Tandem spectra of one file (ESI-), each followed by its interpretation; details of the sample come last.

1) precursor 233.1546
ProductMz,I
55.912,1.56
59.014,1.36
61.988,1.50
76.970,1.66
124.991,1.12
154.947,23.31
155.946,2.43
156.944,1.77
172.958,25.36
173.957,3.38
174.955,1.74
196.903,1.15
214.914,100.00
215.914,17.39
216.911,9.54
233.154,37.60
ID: Reads as inorganic or metal-containing ion. Confidence 0.80. The spectrum may be mixed. Observed at 153 s. Collision energy 30.

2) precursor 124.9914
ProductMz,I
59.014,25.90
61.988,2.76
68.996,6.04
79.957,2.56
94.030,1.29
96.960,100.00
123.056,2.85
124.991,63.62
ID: [M-H]- of C2H6O4S, probably Ethyl sulfate, CCOS(=O)(=O)O. Confidence 0.88. Observed at 153 s. Collision energy 30.
Possible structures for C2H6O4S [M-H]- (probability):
Ethyl sulfate, CCOS(=O)(=O)O 0.88
not listed 0.12
Peaks:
59.014: C2H3O2- (H2O2S lost)
96.960: HO4S- hydrogen sulfate
124.991: C2H5O4S- precursor

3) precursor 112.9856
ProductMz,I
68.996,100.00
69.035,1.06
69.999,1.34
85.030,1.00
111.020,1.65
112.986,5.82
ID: Tentatively Trifluoroacetic acid, O=C(O)C(F)(F)F (C2HF3O2, [M-H]-). Confidence 0.69. Observed at 154 s. Collision energy 30.
Possible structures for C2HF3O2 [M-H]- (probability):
Trifluoroacetic acid, O=C(O)C(F)(F)F 0.69
not listed 0.31
Peaks:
68.996: CF3- (CO2 lost)
112.986: C2F3O2- precursor

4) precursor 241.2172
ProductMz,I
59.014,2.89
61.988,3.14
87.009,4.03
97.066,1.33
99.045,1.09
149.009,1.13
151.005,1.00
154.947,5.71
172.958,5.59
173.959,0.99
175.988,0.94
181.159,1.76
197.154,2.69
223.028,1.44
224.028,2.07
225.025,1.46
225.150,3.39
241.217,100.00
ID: Ion formula probably C15H29O2-. Observed at 154 s. Collision energy 30.

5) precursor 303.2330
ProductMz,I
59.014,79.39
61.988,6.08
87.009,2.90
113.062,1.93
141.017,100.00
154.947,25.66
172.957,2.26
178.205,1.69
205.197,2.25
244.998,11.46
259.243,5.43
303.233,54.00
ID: The ion is C20H31O2-. Some main peaks are unassigned, so the spectrum may be mixed. Observed at 154 s. Collision energy 30.

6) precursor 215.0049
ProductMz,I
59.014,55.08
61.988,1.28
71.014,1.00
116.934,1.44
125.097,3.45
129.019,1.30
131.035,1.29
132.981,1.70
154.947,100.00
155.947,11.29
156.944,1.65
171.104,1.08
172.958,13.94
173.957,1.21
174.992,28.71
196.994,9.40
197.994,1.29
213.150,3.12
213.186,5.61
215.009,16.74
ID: Losses from the precursor: C3H6 to 172.958. Tentative formulas, best first: C5H11O5S2- 0.60. If right, neutral C5H12O5S2, [M-H]-. Assuming C5H11O5S2-: main product ions: 196.994 C5H9O4S2-, 172.958 C2H5O5S2-, 154.947 C2H3O4S2-, 59.014 C2H3O2-. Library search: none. Observed at 156 s. Collision energy 30.

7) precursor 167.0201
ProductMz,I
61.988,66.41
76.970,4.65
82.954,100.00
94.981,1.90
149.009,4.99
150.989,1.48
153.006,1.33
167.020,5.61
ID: Likely magnesium adduct ion: MgC3H10NO3Cl-. Confidence 0.72. Observed at 157 s. Collision energy 30.

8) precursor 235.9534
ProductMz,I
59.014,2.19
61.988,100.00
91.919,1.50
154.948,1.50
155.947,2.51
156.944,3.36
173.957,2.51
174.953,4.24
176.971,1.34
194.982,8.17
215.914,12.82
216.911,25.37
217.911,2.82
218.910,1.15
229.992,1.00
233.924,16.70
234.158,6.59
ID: Reads as inorganic or metal-containing ion. Confidence 0.80. Observed at 158 s. Collision energy 30.

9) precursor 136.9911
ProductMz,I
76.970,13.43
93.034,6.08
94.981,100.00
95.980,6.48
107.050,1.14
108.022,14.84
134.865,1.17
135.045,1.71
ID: Reads as inorganic or metal-containing ion. Confidence 0.80. Observed at 158 s. Collision energy 30.

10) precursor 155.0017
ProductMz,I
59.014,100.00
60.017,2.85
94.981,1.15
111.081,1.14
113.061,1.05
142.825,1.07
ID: Small ions: 59.014 C2H3O2-. Tentative formulas, best first: C3H7O5S- 0.71; C5H4N2O2P- 0.14. If right, neutral C3H8O5S, [M-H]-. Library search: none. Observed at 159 s. Collision energy 30.

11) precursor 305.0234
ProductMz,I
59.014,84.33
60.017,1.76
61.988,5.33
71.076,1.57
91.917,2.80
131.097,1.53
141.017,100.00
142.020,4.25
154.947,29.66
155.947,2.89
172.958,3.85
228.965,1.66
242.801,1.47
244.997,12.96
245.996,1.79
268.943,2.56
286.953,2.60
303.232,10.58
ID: Likely salt cluster ion: C8H12O8Na3-. Confidence 0.97. Observed at 160 s. Collision energy 30.

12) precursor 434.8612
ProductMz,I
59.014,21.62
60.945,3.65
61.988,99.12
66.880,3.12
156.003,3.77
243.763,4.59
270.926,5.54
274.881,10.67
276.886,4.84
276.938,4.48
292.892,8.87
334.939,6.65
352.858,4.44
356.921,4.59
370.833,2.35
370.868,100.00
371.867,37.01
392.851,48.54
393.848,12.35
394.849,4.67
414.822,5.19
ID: Reads as inorganic or metal-containing ion. Confidence 0.80. Observed at 160 s. Collision energy 30.

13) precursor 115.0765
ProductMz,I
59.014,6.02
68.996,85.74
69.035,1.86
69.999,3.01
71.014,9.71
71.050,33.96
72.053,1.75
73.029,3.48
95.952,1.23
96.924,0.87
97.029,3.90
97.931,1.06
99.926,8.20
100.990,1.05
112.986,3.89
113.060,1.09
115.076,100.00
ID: C6H11O2-; most likely C6H12O2 as [M-H]-. No structure assigned. Observed at 162 s. Collision energy 30.

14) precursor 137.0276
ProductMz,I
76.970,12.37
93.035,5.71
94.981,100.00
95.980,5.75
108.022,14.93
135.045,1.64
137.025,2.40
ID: Losses from the precursor: C3H6 to 94.981. Tentative formulas, best first: C4H9O3S- 0.53. If right, neutral C4H10O3S, [M-H]-. Assuming C4H9O3S-: fragments: 94.981 CH3O3S-, 76.970 CHO2S-. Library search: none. The spectrum may be mixed. Observed at 162 s. Collision energy 30.

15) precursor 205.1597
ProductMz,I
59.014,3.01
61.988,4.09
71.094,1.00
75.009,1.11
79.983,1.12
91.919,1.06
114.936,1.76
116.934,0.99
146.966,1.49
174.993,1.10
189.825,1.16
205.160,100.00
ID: Ion formula probably C14H21O-. A better scan would help confirm this. Observed at 163 s. Collision energy 30.

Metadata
Species: Homo sapiens
Instrument: Thermo Q Exactive Orbitrap
Study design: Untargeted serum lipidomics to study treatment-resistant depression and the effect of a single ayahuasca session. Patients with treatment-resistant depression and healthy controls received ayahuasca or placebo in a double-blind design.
Sample: treatment: ayahuasca; clinical group: healthy control; material: blood serum; chromatography: Reversed phase; ACQUITY UPLC BEH C18 (50 x 2.1 mm, 1.7 µm); sample source: Blood serum
Study: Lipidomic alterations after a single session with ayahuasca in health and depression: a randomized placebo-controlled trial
